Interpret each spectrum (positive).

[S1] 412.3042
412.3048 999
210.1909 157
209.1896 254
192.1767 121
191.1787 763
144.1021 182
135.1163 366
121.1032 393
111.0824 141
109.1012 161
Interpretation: Best ion formula, uncertain: C23H42NO5+. Estimated probability 0.76. tR 5.2 min.
Peak formulas, by exact mass: 412.3048 precursor; 209.1896 C14H25O+; 191.1787 C14H23+; 144.1021 C7H14NO2+; 135.1163 C10H15+; 109.1012 C8H13+

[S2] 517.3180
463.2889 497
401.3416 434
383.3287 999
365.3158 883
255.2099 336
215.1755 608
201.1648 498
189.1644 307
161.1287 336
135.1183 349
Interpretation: Likely formula C27H48O7S ([M+H]+, ion C27H49O7S+). Class: Steroids and steroid derivatives. Estimated probability 0.88. tR 5.4 min.
Peak formulas, by exact mass: 463.2889 C27H43O4S+ (3 H2O lost); 401.3416 C24H49O2S+; 255.2099 C19H27+; 189.1644 C14H21+; 135.1183 C10H15+

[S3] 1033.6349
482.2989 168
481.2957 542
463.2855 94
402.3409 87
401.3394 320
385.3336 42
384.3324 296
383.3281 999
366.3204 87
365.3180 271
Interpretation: Best ion formula, uncertain: C54H97O14S2+. Estimated probability 0.57. tR 5.4 min.
Peak formulas, by exact mass: 401.3394 C27H45O2+; 383.3281 C27H43O+; 365.3180 C27H41+

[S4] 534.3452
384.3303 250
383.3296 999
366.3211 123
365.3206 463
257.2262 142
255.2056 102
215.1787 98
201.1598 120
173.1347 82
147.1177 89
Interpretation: Composition C27H52NO7S+; not identified further. This scan alone may not settle the call. tR 5.5 min.

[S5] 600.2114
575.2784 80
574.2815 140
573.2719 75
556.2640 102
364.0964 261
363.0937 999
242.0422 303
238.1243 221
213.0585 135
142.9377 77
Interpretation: Likely formula C34H31N3O6 ([M+Na]+, ion C34H31N3NaO6+). Another ion of the same compound would help confirm this. Estimated probability 0.87. tR 5.6 min.
Peak formulas, by exact mass: 238.1243 C16H16NO+

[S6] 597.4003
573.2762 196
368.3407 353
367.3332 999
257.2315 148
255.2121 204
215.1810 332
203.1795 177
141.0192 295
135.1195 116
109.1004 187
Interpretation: Likely formula C33H56O9 ([M+H]+, ion C33H57O9+). Class: Steroids and steroid derivatives. Estimated probability 0.81. tR 5.7 min.
Peak formulas, by exact mass: 367.3332 C27H43+; 255.2121 C19H27+; 215.1810 C16H23+; 203.1795 C15H23+; 141.0192 C6H5O4+; 109.1004 C8H13+

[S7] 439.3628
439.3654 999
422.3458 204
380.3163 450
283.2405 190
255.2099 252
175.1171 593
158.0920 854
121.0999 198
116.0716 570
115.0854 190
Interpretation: A weak lead: FA 18:1 amide of arginine, C24H46N4O3, [M+H]+. Estimated probability 0.54. tR 5.7 min.
Peak formulas, by exact mass: 439.3654 precursor; 380.3163 C23H42NO3+ (CH5N3 lost); 175.1171 C6H15N4O2+; 158.0920 C6H12N3O2+; 121.0999 C9H13+; 116.0716 C5H10NO2+; 115.0854 C5H11N2O+

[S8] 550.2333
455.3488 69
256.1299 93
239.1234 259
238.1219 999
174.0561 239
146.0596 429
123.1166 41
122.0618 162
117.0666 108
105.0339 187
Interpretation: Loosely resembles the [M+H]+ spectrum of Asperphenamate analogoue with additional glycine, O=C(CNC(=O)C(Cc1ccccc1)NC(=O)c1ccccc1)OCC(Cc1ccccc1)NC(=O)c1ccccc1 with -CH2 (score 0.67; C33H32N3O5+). tR 5.8 min.

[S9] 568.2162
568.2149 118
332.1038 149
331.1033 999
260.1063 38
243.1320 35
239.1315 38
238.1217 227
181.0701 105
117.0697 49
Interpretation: Likely formula C34H31N3O4 ([M+Na]+, ion C34H31N3NaO4+). Another ion of the same compound would help confirm this. Estimated probability 0.80. tR 5.9 min.
Peak formulas, by exact mass: 568.2149 precursor; 331.1033 C18H16N2NaO3+; 117.0697 C9H9+

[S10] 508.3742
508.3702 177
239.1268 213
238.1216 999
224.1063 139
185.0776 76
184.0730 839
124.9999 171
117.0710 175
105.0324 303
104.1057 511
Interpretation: Likely formula C26H54NO6P ([M+H]+, ion C26H55NO6P+). Class: Glycerophospholipids. Estimated probability 0.77. tR 6.2 min.
Peak formulas, by exact mass: 508.3702 precursor; 184.0730 C5H15NO4P+; 124.9999 C2H6O4P+; 117.0710 C9H9+; 105.0324 C7H5O+; 104.1057 C5H14NO+

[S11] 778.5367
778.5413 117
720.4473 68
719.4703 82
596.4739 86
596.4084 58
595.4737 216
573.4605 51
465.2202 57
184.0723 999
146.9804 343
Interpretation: Likely formula C44H76NO8P ([M+H]+, ion C44H77NO8P+). Class: Glycerophospholipids. Estimated probability 0.80. tR 6.3 min.
Peak formulas, by exact mass: 778.5413 precursor; 719.4703 C41H68O8P+ (C3H9N lost); 596.4739 C35H67NO4P+; 596.4084 C33H59NO6P+; 573.4605 C33H66O5P+; 184.0723 C5H15NO4P+

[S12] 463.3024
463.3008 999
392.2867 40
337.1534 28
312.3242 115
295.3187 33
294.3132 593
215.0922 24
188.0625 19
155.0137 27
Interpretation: Composition C25H44NaO6+; not identified further. Another ion of the same compound would help confirm this. tR 6.5 min.

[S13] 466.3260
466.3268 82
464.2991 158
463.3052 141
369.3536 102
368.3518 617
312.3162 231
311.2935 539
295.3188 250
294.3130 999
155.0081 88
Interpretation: Best ion formula, uncertain: C23H49NO6P+. Estimated probability 0.54. tR 6.6 min.
Peak formulas, by exact mass: 466.3268 precursor; 368.3518 C23H46NO2+ (H3PO4 lost); 311.2935 C20H39O2+; 294.3130 C20H40N+
Chance of each structure for C23H48NO6P [M+H]+: [2-ethoxy-3-(octadecanoylamino)propyl] dihydrogen phosphate, CCCCCCCCCCCCCCCCCC(=O)NCC(COP(=O)(O)O)OCC (0.08); [2-hydroxy-3-(icosanoylamino)propyl] dihydrogen phosphate, CCCCCCCCCCCCCCCCCCCC(=O)NCC(O)COP(=O)(O)O (0.06); none of these (0.86)

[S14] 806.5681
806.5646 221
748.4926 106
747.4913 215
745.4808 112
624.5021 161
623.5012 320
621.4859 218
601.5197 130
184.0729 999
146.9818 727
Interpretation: Likely formula C46H80NO8P ([M+H]+, ion C46H81NO8P+). Class: Glycerophospholipids. Estimated probability 0.90. tR 7.9 min.
Peak formulas, by exact mass: 806.5646 precursor; 747.4913 C43H72O8P+ (C3H9N lost); 601.5197 C39H69O4+; 184.0729 C5H15NO4P+

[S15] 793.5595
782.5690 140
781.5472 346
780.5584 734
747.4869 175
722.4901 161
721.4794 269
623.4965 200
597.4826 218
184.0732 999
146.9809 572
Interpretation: A weak lead: PE 40:6, C45H78NO8P, [M+H]+. The selected precursor is its M+1 isotope peak. Estimated probability 0.60. tR 8.0 min.

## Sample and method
Source given for the study: animalia
MS platform: maXis
Preparation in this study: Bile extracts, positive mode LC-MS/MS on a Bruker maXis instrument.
Method: positive mode LC-MS/MS, maXis
Material: bile
Dataset: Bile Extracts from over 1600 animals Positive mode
